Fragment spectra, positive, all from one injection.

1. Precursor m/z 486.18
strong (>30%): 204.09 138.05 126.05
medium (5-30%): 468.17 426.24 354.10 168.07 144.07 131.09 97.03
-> Likely formula C18H31NO14 ([M+H]+, ion C18H32NO14+). Class: Organooxygen compounds. (p = 0.84). Elutes at 161 s.
Structure candidates for C18H31NO14 [M+H]+, most likely first: CC(=O)NC1C(O)OC(COC2OCC(O)C(O)C2OC2OCC(O)C(O)C2O)C(O)C1O (14%); CC(=O)NC1C(OC2C(O)OCC(O)C2OC2OCC(O)C(O)C2O)OC(CO)C(O)C1O (7%); CC(=O)NC1C(O)OC(CO)C(O)C1OC1OCC(O)C(O)C1OC1OCC(O)C(O)C1O (in silico) (5%); CC(=O)NC1C(O)OC(CO)C(OC2OCC(O)C(O)C2OC2OCC(O)C(O)C2O)C1O (in silico) (3%); something else (71%)

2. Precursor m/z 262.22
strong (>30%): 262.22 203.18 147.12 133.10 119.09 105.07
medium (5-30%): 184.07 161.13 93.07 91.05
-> Best ion formula, uncertain: C17H28NO+. (p = 0.83). Elutes at 170 s.

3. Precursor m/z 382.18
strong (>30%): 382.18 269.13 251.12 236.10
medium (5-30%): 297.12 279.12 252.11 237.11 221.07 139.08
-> Best ion formula, uncertain: C21H24N3O4+. (p = 0.59). Elutes at 173 s.
Structure candidates for C21H23N3O4 [M+H]+, most likely first: Fumindoline A, COc1ccc2c(c1)[nH]c1c(C=C(C)C)nc(C(=O)NCCCC(=O)O)cc12 (38%); something else (62%)

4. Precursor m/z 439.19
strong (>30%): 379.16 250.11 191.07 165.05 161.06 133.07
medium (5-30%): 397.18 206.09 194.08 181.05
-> Likely formula C24H26N2O6 ([M+H]+, ion C24H27N2O6+). (p = 0.84). Elutes at 177 s.

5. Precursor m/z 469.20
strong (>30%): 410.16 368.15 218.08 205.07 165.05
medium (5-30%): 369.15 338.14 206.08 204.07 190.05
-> Likely formula C25H28N2O7 ([M+H]+, ion C25H29N2O7+). (p = 0.82). Elutes at 181 s.

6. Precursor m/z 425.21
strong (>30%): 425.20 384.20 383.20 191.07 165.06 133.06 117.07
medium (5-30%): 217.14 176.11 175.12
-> Tentatively Brasiliamide D, COc1cc(CC2CN(C(C)=O)C(Cc3ccccc3)CN2C(C)=O)cc2c1OCO2 or a related isomer (C24H28N2O5, [M+H]+). Class: Benzodioxoles. (p = 0.62). Elutes at 187 s.
Structure candidates for C24H28N2O5 [M+H]+, most likely first: Brasiliamide D, COc1cc(CC2CN(C(C)=O)C(Cc3ccccc3)CN2C(C)=O)cc2c1OCO2 (40%); something else (60%)

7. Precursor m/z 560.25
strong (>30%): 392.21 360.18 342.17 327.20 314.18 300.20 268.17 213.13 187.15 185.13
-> Likely formula C29H37NO10 ([M+H]+, ion C29H38NO10+). (p = 0.79). Elutes at 187 s.
Structure candidates for C29H37NO10 [M+H]+, most likely first: COC1C2=C(C(=O)N(C(CCC(=O)O)C(=O)O)C2)C2(C)CCCC(C)(C)C2C1OC(=O)C=CC=CC=CC(=O)O (in silico) (11%); something else (89%)

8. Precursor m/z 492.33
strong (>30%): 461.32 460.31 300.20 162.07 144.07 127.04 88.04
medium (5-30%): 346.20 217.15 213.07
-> Best ion formula, uncertain: C28H46NO6+. (p = 0.59). Elutes at 188 s.

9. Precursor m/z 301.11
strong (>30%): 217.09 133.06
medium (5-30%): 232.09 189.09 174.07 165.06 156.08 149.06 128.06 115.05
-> Best ion formula, uncertain: C17H17O5+. (p = 0.59). Elutes at 192 s.
Structure candidates for C17H16O5 [M+H]+, most likely first: Cc1cc(O)c(C)c2c1Oc1c(C)c(O)cc(C)c1C(=O)O2 (41%); something else (59%)

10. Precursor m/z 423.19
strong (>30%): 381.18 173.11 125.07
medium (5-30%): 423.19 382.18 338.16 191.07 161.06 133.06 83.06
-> [M+H]+ of C24H26N2O5; best candidate, uncertain: Brasiliamide C, COc1cc(CC2CN(C(C)=O)C(=Cc3ccccc3)CN2C(C)=O)cc2c1OCO2. Class: Benzodioxoles. (p = 0.61). Elutes at 194 s.
Structure candidates for C24H26N2O5 [M+H]+, most likely first: Brasiliamide C, COc1cc(CC2CN(C(C)=O)C(=Cc3ccccc3)CN2C(C)=O)cc2c1OCO2 (61%); something else (39%)

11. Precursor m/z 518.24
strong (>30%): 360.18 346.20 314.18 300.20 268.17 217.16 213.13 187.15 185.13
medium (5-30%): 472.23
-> Best ion formula, uncertain: C27H36NO9+. (p = 0.51). Elutes at 197 s.

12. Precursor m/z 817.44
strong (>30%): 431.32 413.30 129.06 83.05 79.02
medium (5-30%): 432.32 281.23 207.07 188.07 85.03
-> Tentatively CC1(C)CC(=O)C2(C)CCC3(C)C(=CCC4C5(C)CCC(OC6OC(C(=O)O)C(O)C(O)C6OC6OC(CO)C(O)C(O)C6O)C(C)(CO)C5CCC43C)C2C1 or a related isomer (C42H66O14, [M+Na]+). Another ion of the same compound would help confirm this. (p = 0.62). Elutes at 205 s.

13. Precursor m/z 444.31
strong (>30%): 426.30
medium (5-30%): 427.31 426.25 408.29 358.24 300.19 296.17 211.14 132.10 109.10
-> Best ion formula, uncertain: C27H42NO4+. (p = 0.57). Elutes at 216 s.

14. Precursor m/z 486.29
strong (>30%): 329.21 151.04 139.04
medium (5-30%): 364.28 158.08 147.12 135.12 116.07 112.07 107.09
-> [M+H]+ of C28H39NO6; best candidate, uncertain: CC(C)C(C(=O)O)N1Cc2c(cc(O)c3c2OC2(C3)C(C)CCC3C(C)(C)C(O)CCC32C)C1=O. A better scan would help confirm this. (p = 0.55). Elutes at 220 s.
Structure candidates for C28H39NO6 [M+H]+, most likely first: CC(C)C(C(=O)O)N1Cc2c(cc(O)c3c2OC2(C3)C(C)CCC3C(C)(C)C(O)CCC32C)C1=O (55%); something else (45%)

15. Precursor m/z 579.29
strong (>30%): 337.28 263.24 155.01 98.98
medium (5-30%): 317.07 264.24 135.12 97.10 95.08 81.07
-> Tentatively the lipid LPI 18:2 (C27H49O12P, [M+H-H2O]+). (p = 0.65). Elutes at 222 s.

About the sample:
MS platform: Maxis II HD Bruker q-TOF
Run type: standard
Project: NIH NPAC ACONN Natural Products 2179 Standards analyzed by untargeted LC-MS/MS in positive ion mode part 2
